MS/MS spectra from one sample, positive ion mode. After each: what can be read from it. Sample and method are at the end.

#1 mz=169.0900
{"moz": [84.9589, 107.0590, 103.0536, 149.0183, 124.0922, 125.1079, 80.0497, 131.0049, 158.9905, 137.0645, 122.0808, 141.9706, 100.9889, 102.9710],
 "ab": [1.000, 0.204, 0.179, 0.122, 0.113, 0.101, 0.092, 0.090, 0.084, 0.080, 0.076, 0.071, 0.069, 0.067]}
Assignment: Unassigned. Observed at 320 s.

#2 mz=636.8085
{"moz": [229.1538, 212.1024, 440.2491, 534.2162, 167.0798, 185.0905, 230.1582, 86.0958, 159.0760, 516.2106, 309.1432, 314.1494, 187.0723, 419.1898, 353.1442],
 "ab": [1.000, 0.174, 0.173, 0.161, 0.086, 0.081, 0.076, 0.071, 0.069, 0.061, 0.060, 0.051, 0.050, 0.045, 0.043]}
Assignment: Fragments with one fitting formula: 159.0760 C6H11N2O3+, 86.0958 C5H12N+. Observed at 173 s.

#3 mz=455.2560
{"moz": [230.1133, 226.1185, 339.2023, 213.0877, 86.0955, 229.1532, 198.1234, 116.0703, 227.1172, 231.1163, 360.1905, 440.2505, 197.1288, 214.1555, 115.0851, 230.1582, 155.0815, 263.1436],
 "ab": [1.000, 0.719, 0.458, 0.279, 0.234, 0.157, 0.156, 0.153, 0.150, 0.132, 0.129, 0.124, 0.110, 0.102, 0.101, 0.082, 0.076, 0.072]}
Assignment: Fragments with one fitting formula: 116.0703 C5H10NO2+, 86.0955 C5H12N+. Commonly read as 86.0955 (leucine or isoleucine immonium), though other structures fit. Observed at 156 s.

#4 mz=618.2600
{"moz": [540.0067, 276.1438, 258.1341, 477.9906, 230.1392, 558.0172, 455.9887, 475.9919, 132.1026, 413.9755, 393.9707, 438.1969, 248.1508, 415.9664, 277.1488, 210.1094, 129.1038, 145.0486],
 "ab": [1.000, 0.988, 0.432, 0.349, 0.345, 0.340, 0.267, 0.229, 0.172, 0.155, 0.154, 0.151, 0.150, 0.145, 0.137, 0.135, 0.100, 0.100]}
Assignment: Precursor loses C6H12O6 to 438.1969. Fragments with one fitting formula: 132.1026 C6H14NO2+. Observed at 58 s.

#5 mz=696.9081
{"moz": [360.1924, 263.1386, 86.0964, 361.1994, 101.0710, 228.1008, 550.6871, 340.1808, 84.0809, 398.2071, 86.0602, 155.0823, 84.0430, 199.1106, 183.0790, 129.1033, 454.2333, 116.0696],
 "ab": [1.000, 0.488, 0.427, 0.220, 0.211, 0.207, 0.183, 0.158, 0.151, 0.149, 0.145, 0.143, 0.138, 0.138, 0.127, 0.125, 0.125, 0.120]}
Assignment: Fragments with one fitting formula: 116.0696 C5H10NO2+, 101.0710 C4H9N2O+, 86.0964 C5H12N+, 86.0602 C4H8NO+, 84.0809 C5H10N+. Commonly read as 86.0964 (leucine or isoleucine immonium), 84.0809 (lysine or pipecolate immonium), though other structures fit. Observed at 194 s.

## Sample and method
Source: Gardnerella vaginalis
Acquired on: maXis
Extract: methanol
Strain: Gardnerella vaginalis JCP8017B
Material: bacterial culture
Time: 72 h anaerobic incubation
Method: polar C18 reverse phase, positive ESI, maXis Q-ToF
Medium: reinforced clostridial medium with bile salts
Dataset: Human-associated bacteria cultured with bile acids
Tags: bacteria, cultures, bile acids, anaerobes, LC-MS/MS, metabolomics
